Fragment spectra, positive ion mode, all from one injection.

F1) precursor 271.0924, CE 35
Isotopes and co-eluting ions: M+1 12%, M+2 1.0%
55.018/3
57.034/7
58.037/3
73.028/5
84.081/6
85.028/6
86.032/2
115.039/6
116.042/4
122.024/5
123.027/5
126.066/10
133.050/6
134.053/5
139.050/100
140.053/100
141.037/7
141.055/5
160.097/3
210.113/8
C11H15N2O6+; most likely C11H14N2O6 as [M+H]+. No structure assigned. Much of the strong signal is not assigned to this ion. tR 2.2 min.

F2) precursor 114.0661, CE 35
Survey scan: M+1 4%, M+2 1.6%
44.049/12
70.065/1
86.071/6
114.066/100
C4H8N3O+; most likely C4H7N3O as [M+H]+. No structure assigned. (p = 0.80). tR 2.2 min.
Possible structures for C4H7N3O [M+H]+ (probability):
  0.30 Creatinine, CN1CC(=O)NC1=N
  0.70 not listed
Assigned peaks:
  m/z 44.049 C2H6N+ (C2H2N2O lost)
  m/z 86.071 C3H8N3+ (CO lost)
  m/z 114.066 C4H8N3O+ (precursor)

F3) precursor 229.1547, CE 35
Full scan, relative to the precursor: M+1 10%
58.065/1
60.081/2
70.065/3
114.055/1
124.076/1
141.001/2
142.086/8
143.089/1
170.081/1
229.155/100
[M]+ of C11H21N2O3, probably Tmap, CC(C(=O)N1CCCC1C(=O)[O-])[N+](C)(C)C. Class: Carboxylic acids and derivatives. (p = 0.70). tR 2.2 min.
Possible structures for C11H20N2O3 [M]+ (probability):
  0.70 Tmap, CC(C(=O)N1CCCC1C(=O)[O-])[N+](C)(C)C
  0.30 not listed
Assigned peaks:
  m/z 58.065 C3H8N+ (C8H13NO3 lost)
  m/z 60.081 C3H10N+ protonated trimethylamine
  m/z 70.065 C4H8N+ pyrrolinium (proline/pyrrolidine immonium)
  m/z 114.055 C5H8NO2+ (C6H13NO lost)
  m/z 124.076 C7H10NO+ (C4H11NO2 lost)
  m/z 142.086 C7H12NO2+ (C4H9NO lost)
  m/z 170.081 C8H12NO3+ (C3H9N lost)
  m/z 229.155 C11H21N2O3+ (precursor)

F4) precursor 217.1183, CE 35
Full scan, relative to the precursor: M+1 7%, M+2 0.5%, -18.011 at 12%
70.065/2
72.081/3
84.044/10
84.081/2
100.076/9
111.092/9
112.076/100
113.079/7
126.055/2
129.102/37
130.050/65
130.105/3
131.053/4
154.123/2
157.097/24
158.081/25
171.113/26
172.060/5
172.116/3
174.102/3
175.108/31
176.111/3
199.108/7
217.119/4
Tentatively N-acetyltheanine, CCNC(=O)CCC(NC(C)=O)C(=O)O (C9H16N2O4, [M+H]+). Class: Carboxylic acids and derivatives. (p = 0.52). tR 2.2 min.
Possible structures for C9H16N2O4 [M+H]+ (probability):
  0.52 N-acetyltheanine, CCNC(=O)CCC(NC(C)=O)C(=O)O
  0.48 not listed
Assigned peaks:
  m/z 84.044 C4H6NO+ (C5H11NO3 lost)
  m/z 100.076 C5H10NO+ (C4H7NO3 lost)
  m/z 111.092 C6H11N2+ (C3H6O4 lost)
  m/z 112.076 C6H10NO+ (C3H7NO3 lost)
  m/z 129.102 C6H13N2O+ (C3H4O3 lost)
  m/z 130.050 C5H8NO3+ (C4H9NO lost)
  m/z 157.097 C7H13N2O2+ (C2H4O2 lost)
  m/z 158.081 C7H12NO3+ (C2H5NO lost)
  m/z 171.113 C8H15N2O2+ (CH2O2 lost)
  m/z 172.060 C7H10NO4+ (C2H7N lost)
  m/z 175.108 C7H15N2O3+ (C2H2O lost)
  m/z 199.108 C9H15N2O3+ (H2O lost)
  m/z 217.119 C9H17N2O4+ (precursor)

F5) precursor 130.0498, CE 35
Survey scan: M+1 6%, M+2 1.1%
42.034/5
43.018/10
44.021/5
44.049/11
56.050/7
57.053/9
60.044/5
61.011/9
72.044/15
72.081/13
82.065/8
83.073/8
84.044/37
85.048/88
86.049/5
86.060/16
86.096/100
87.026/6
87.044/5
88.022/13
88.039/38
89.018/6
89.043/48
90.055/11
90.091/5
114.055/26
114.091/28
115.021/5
Best ion formula, uncertain: C5H8NO3+. Much of the strong signal is not assigned to this ion. tR 2.2 min.

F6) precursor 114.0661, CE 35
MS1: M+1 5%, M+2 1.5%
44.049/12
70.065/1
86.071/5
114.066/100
C4H8N3O+; most likely C4H7N3O as [M+H]+. No structure assigned. (p = 0.78). tR 2.2 min.
Possible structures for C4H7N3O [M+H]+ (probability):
  0.30 Creatinine, CN1CC(=O)NC1=N
  0.70 not listed
Assigned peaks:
  m/z 44.049 C2H6N+ (C2H2N2O lost)
  m/z 86.071 C3H8N3+ (CO lost)
  m/z 114.066 C4H8N3O+ (precursor)

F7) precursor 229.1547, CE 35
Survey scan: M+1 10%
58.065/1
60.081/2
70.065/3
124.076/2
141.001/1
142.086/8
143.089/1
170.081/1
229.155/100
[M]+ of C11H21N2O3, probably Tmap, CC(C(=O)N1CCCC1C(=O)[O-])[N+](C)(C)C. Class: Carboxylic acids and derivatives. (p = 0.70). tR 2.3 min.
Possible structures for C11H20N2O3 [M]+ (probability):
  0.70 Tmap, CC(C(=O)N1CCCC1C(=O)[O-])[N+](C)(C)C
  0.30 not listed
Assigned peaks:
  m/z 58.065 C3H8N+ (C8H13NO3 lost)
  m/z 60.081 C3H10N+ protonated trimethylamine
  m/z 70.065 C4H8N+ pyrrolinium (proline/pyrrolidine immonium)
  m/z 124.076 C7H10NO+ (C4H11NO2 lost)
  m/z 142.086 C7H12NO2+ (C4H9NO lost)
  m/z 170.081 C8H12NO3+ (C3H9N lost)
  m/z 229.155 C11H21N2O3+ (precursor)

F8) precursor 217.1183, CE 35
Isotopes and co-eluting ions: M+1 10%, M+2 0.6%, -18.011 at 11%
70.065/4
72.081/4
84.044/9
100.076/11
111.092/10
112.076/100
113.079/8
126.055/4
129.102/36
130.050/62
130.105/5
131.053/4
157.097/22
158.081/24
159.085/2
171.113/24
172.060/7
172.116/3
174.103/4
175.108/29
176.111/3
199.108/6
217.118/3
Tentatively N-acetyltheanine, CCNC(=O)CCC(NC(C)=O)C(=O)O (C9H16N2O4, [M+H]+). Class: Carboxylic acids and derivatives. (p = 0.52). tR 2.3 min.
Possible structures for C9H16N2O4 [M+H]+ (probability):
  0.52 N-acetyltheanine, CCNC(=O)CCC(NC(C)=O)C(=O)O
  0.48 not listed
Assigned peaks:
  m/z 72.081 C4H10N+ (C5H7NO4 lost)
  m/z 84.044 C4H6NO+ (C5H11NO3 lost)
  m/z 100.076 C5H10NO+ (C4H7NO3 lost)
  m/z 111.092 C6H11N2+ (C3H6O4 lost)
  m/z 112.076 C6H10NO+ (C3H7NO3 lost)
  m/z 129.102 C6H13N2O+ (C3H4O3 lost)
  m/z 130.050 C5H8NO3+ (C4H9NO lost)
  m/z 157.097 C7H13N2O2+ (C2H4O2 lost)
  m/z 158.081 C7H12NO3+ (C2H5NO lost)
  m/z 171.113 C8H15N2O2+ (CH2O2 lost)
  m/z 172.060 C7H10NO4+ (C2H7N lost)
  m/z 175.108 C7H15N2O3+ (C2H2O lost)
  m/z 199.108 C9H15N2O3+ (H2O lost)
  m/z 217.118 C9H17N2O4+ (precursor)

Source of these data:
Instrument: Thermo Orbitrap Exploris 480
Run type: pooled QC
Sample: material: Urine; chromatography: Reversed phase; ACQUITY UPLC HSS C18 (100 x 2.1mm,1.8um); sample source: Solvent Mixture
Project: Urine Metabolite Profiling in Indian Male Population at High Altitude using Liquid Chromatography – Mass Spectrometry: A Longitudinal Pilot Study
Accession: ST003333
